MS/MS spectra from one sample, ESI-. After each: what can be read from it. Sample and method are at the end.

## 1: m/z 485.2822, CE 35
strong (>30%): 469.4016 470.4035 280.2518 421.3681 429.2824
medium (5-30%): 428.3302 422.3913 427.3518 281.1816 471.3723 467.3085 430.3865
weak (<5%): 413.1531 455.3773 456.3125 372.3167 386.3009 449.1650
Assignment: Ion formula probably C29H42O4P-. This scan alone may not settle the call. Some main peaks are unassigned, so the spectrum may be mixed. tR 4807 s.

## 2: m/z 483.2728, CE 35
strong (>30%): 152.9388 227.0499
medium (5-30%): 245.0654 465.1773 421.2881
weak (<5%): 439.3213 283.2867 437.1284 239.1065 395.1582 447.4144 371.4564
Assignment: Ion formula probably C22H44O9P-. This scan alone may not settle the call. Some main peaks are unassigned, so the spectrum may be mixed. tR 4810 s.

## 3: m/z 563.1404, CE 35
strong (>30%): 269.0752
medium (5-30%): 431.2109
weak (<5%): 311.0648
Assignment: Ion formula probably C26H27O14-. This scan alone may not settle the call. Some main peaks are unassigned, so the spectrum may be mixed. tR 4814 s.

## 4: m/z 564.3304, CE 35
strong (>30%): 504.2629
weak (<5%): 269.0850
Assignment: Ion formula probably C27H51NO9P-. This scan alone may not settle the call. Some main peaks are unassigned, so the spectrum may be mixed. tR 4819 s.

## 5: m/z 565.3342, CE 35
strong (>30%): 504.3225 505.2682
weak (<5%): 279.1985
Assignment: Ion formula probably C27H51NO9P-. What was isolated is the M+1 isotope of that ion. (p = 0.86). tR 4822 s.

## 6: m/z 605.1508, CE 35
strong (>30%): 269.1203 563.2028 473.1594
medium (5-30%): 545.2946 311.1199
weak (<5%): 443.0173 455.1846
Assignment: Ion formula probably C28H29O15-. This scan alone may not settle the call. Some main peaks are unassigned, so the spectrum may be mixed. tR 4822 s.

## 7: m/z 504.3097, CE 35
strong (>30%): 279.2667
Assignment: Ion formula probably C25H47NO7P-. This scan alone may not settle the call. tR 4822 s.

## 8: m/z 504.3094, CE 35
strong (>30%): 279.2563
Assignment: Ion formula probably C25H47NO7P-. This scan alone may not settle the call. (p = 0.71). tR 4825 s.
Chance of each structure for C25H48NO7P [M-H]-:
CCCCCC=CCC=CCCCCCCCC(=O)OC(CO)COP(=O)(O)OCCN(C)C 11%
none of these 89%

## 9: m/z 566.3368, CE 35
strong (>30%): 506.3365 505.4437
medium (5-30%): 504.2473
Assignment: Ion formula probably C27H51NO9P-. What was isolated is the M+2 isotope of that ion. (p = 0.64). tR 4830 s.

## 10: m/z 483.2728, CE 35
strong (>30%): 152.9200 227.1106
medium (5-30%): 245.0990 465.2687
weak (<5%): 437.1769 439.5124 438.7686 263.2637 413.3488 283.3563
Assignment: Ion formula probably C22H44O9P-. This scan alone may not settle the call. Some main peaks are unassigned, so the spectrum may be mixed. tR 4836 s.

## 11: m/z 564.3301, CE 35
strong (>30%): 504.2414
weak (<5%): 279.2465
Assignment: Ion formula probably C27H51NO9P-. This scan alone may not settle the call. Some main peaks are unassigned, so the spectrum may be mixed. tR 4839 s.

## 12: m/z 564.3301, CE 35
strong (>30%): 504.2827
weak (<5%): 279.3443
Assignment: Ion formula probably C27H51NO9P-. This scan alone may not settle the call. tR 4842 s.

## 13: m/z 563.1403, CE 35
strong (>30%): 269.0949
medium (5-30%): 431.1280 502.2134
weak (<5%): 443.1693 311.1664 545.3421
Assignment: Ion formula probably C26H27O14-. This scan alone may not settle the call. tR 4843 s.

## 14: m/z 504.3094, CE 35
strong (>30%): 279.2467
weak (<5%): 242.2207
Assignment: Ion formula probably C25H47NO7P-. This ion alone may not settle the call. (p = 0.87). tR 4846 s.

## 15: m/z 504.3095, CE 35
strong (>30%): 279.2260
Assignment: Ion formula probably C25H47NO7P-. This ion alone may not settle the call. (p = 0.84). tR 4848 s.

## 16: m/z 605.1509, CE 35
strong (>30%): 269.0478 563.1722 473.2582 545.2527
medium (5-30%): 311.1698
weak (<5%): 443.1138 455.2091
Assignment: Ion formula probably C28H29O15-. Some main peaks are unassigned, so the spectrum may be mixed. tR 4849 s.

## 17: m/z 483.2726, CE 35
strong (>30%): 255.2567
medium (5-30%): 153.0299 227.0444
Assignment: Ion formula probably C22H44O9P-. This scan alone may not settle the call. Some main peaks are unassigned, so the spectrum may be mixed. tR 4863 s.

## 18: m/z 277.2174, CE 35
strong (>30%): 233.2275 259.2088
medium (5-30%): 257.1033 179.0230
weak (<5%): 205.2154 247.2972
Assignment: Neutral losses: CO2 to 233.2275. Ion formula probably C18H29O2-. This scan alone may not settle the call. (p = 0.89). tR 4868 s.

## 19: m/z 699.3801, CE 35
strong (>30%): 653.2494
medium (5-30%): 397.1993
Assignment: Ion formula probably C32H59O16-. This ion alone may not settle the call. Some main peaks are unassigned, so the spectrum may be mixed. tR 4876 s.

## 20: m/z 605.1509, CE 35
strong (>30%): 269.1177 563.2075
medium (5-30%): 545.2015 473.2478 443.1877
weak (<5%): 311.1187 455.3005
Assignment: Ion formula probably C28H29O15-. This scan alone may not settle the call. Some main peaks are unassigned, so the spectrum may be mixed. tR 4878 s.

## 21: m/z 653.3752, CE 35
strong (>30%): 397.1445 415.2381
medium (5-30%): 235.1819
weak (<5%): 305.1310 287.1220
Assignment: Ion formula probably C31H57O14-. This scan alone may not settle the call. Some main peaks are unassigned, so the spectrum may be mixed. tR 4879 s.

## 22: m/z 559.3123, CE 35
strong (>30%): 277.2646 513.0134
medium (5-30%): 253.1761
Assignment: Ion formula probably C28H47O11-. This scan alone may not settle the call. Some main peaks are unassigned, so the spectrum may be mixed. tR 4882 s.

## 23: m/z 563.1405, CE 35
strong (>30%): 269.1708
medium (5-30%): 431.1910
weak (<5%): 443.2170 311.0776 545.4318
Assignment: Composition C26H27O14-; not identified further. This scan alone may not settle the call. Some main peaks are unassigned, so the spectrum may be mixed. tR 4892 s.

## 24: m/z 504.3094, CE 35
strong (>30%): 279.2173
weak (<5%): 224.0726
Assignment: Ion formula probably C25H47NO7P-. This ion alone may not settle the call. tR 4906 s.

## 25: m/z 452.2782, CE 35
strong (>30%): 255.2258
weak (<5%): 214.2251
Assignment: Probably LPE 16:0, C21H44NO7P, as [M-H]-. This scan alone may not settle the call. (p = 0.72). tR 4907 s.

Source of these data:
Listed for the study as a whole: Petroselinum crispum, blank sample
Instrument: LTQ-FT (Thermo Fisher Scientific)
Run details: organism: Petroselinum crispum; tissue: shoot; cultivar: Paramount; treatment: greenhouse grown
Title: LC-MS analysis of parsley
